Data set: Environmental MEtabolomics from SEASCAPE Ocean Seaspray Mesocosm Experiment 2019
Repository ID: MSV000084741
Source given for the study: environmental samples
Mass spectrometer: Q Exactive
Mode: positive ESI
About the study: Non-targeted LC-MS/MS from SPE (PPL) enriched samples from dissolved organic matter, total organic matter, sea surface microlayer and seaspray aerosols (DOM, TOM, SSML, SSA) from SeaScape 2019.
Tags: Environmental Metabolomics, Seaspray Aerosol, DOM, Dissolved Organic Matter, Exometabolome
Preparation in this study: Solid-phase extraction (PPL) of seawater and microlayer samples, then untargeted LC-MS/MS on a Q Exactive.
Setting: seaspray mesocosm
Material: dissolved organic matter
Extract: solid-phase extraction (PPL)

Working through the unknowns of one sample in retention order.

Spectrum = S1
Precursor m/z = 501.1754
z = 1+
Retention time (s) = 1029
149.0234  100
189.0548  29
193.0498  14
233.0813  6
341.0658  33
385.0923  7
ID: Ion C26H29O10+, likely [M+H]+ of C26H28O10; structure open.
Peaks: 385.0923 C20H17O8+; 341.0658 C18H13O7+; 233.0813 C13H13O4+; 193.0498 C10H9O4+; 189.0548 C11H9O3+; 149.0234 C8H5O3+

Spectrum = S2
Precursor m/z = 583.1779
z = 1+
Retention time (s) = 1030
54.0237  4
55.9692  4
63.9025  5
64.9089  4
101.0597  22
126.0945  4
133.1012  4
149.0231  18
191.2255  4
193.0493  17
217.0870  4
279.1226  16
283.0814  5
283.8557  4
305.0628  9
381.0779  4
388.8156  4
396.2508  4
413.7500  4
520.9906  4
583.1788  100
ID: Ion formula probably C28H32NaO12+.
Peaks: 583.1788 C28H32NaO12+ (precursor); 381.0779 C15H18NaO10+; 305.0628 C13H14NaO7+; 283.0814 C13H15O7+; 279.1226 C15H19O5+; 193.0493 C10H9O4+; 149.0231 C8H5O3+; 133.1012 C10H13+; 101.0597 C5H9O2+

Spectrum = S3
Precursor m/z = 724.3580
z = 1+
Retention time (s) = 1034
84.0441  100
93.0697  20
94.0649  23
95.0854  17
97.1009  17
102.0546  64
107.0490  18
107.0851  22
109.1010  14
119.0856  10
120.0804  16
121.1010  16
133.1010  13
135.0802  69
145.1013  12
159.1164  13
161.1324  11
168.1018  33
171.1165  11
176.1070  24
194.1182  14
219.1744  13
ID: Low-mass fragments fit 171.1165 C13H15+, 168.1018 C9H14NO2+, 161.1324 C12H17+, 159.1164 C12H15+, 145.1013 C11H13+, 135.0802 C9H11O+, 133.1010 C10H13+, 121.1010 C9H13+, 120.0804 C8H10N+, 119.0856 C9H11+, 109.1010 C8H13+, 107.0851 C8H11+, 107.0490 C7H7O+, 102.0546 C4H8NO2+, 97.1009 C7H13+, 95.0854 C7H11+, 94.0649 C6H8N+, 93.0697 C7H9+, 84.0441 C4H6NO+. Tentative formulas, best first: C29H58NO19+ (96% of fragment height). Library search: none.

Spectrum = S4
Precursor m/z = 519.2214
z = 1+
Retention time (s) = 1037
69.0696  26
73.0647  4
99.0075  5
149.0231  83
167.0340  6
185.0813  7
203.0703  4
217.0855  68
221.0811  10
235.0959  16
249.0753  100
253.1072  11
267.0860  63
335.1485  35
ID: Low-mass fragments fit 69.0696 C5H9+. Tentative formulas, best first: C21H36N4O9P+ (100% of fragment height). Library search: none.

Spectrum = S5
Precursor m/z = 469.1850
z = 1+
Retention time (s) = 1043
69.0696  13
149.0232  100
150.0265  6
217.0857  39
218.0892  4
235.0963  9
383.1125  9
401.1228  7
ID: Ion formula probably C26H29O8+.
Peaks: 401.1228 C21H21O8+ (C5H8 lost); 383.1125 C21H19O7+ (C5H10O lost); 235.0963 C13H15O4+; 217.0857 C13H13O3+; 149.0232 C8H5O3+; 69.0696 C5H9+

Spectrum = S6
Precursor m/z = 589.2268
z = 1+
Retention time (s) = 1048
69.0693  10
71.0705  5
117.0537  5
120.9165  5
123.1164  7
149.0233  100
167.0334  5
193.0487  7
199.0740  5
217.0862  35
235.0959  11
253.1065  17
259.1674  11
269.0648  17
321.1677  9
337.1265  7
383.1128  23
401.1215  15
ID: Ion C30H37O12+, likely [M+H]+ of C30H36O12; structure open.
Peaks: 401.1215 C21H21O8+; 383.1128 C21H19O7+; 337.1265 C17H21O7+; 269.0648 C12H13O7+; 253.1065 C13H17O5+; 235.0959 C13H15O4+; 217.0862 C13H13O3+; 193.0487 C10H9O4+; 167.0334 C8H7O4+; 149.0233 C8H5O3+; 123.1164 C9H15+; 117.0537 C5H9O3+; 69.0693 C5H9+

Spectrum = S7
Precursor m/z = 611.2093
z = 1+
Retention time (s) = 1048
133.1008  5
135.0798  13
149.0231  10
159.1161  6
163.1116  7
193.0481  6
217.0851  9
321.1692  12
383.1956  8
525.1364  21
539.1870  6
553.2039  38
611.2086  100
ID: Ion formula probably C30H36NaO12+.
Peaks: 611.2086 C30H36NaO12+ (precursor); 539.1870 C27H32NaO10+ (C3H4O2 lost); 321.1692 C18H25O5+; 217.0851 C13H13O3+; 163.1116 C11H15O+; 159.1161 C12H15+; 149.0231 C8H5O3+; 135.0798 C9H11O+; 133.1008 C10H13+

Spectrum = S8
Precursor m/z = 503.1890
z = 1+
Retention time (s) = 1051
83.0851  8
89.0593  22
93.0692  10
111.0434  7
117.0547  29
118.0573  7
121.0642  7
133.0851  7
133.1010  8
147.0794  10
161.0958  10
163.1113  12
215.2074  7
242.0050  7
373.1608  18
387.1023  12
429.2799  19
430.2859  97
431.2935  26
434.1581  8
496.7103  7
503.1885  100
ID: Ion formula probably C24H32NaO10+.

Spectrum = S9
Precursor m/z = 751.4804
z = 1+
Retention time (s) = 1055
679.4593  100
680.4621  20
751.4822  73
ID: Ion C36H72NaO14+, likely [M+Na]+ of C36H72O14; structure open. Another ion of the same compound would help confirm this.

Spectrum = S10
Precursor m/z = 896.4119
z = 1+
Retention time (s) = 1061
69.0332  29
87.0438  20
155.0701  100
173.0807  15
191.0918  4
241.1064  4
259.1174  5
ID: [M+NH4]+ of C40H62O21, probably CC(O)CC(=O)OC(C)CC(=O)OC(C)CC(=O)OC(C)CC(=O)OC(C)CC(=O)OC(C)CC(=O)OC(C)CC(=O)OC(C)CC(=O)OC(C)CC(=O)OC(C)CC(=O)O.
Peaks: 259.1174 C12H19O6+; 241.1064 C12H17O5+; 191.0918 C8H15O5+; 173.0807 C8H13O4+; 155.0701 C8H11O3+; 87.0438 C4H7O2+; 69.0332 C4H5O+
Ranked candidates for C40H62O21 [M+NH4]+: CC(O)CC(=O)OC(C)CC(=O)OC(C)CC(=O)OC(C)CC(=O)OC(C)CC(=O)OC(C)CC(=O)OC(C)CC(=O)OC(C)CC(=O)OC(C)CC(=O)OC(C)CC(=O)O: 0.73; other: 0.27

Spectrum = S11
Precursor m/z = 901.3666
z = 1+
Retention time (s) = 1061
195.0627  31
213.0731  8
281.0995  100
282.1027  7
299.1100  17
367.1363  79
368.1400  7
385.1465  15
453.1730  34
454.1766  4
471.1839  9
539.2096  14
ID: [M+Na]+ of C40H62O21, probably CC(O)CC(=O)OC(C)CC(=O)OC(C)CC(=O)OC(C)CC(=O)OC(C)CC(=O)OC(C)CC(=O)OC(C)CC(=O)OC(C)CC(=O)OC(C)CC(=O)OC(C)CC(=O)O.
Peaks: 453.1730 C20H30NaO10+; 385.1465 C16H26NaO9+; 367.1363 C16H24NaO8+; 299.1100 C12H20NaO7+; 281.0995 C12H18NaO6+; 213.0731 C8H14NaO5+; 195.0627 C8H12NaO4+
Ranked candidates for C40H62O21 [M+Na]+: CC(O)CC(=O)OC(C)CC(=O)OC(C)CC(=O)OC(C)CC(=O)OC(C)CC(=O)OC(C)CC(=O)OC(C)CC(=O)OC(C)CC(=O)OC(C)CC(=O)OC(C)CC(=O)O: 0.77; other: 0.23

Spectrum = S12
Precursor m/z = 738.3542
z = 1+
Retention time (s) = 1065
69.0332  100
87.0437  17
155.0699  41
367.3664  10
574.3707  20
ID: Ion formula probably C33H56NO17+.
Peaks: 574.3707 C30H54O10+•; 155.0699 C8H11O3+; 87.0437 C4H7O2+; 69.0332 C4H5O+
Ranked candidates for C33H52O17 [M+NH4]+: CC=CC(=O)OCC(O)COCC(OCC(O)COC(=O)C=CC)C(OCC(O)COC(=O)C=CC)C(CO)OCC(O)COC(=O)C=CC: 0.14; C=C(C)C(=O)OCC(O)COCC(OCC(O)COC(=O)C(=C)C)C(OCC(O)COC(=O)C(=C)C)C(CO)OCC(O)COC(=O)C(=C)C: 0.03; other: 0.83

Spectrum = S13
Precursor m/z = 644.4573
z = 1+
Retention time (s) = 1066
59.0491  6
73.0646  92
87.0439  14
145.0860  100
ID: Ion C31H66NO12+, likely [M+NH4]+ of C31H62O12; structure open.
Peaks: 145.0860 C7H13O3+; 87.0439 C4H7O2+; 73.0646 C4H9O+; 59.0491 C3H7O+

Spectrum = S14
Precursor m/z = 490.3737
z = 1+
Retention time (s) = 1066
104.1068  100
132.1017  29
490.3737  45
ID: Likely LDGCC 16:0, CCCCCCCCCCCCCCCC(=O)OCC(O)COC(OCC[N+](C)(C)C)C(=O)[O-] or a close isomer (C26H51NO7, [M+H]+).
Peaks: 490.3737 C26H52NO7+ (precursor); 132.1017 C6H14NO2+; 104.1068 C5H14NO+
Ranked candidates for C26H51NO7 [M+H]+: LDGCC 16:0, CCCCCCCCCCCCCCCC(=O)OCC(O)COC(OCC[N+](C)(C)C)C(=O)[O-]: 0.84; other: 0.16

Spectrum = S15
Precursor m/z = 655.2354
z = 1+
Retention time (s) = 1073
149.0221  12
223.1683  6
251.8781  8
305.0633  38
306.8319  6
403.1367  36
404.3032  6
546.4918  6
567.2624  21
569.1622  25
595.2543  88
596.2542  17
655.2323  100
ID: Ion formula probably C32H40NaO13+. A better scan would help confirm this.
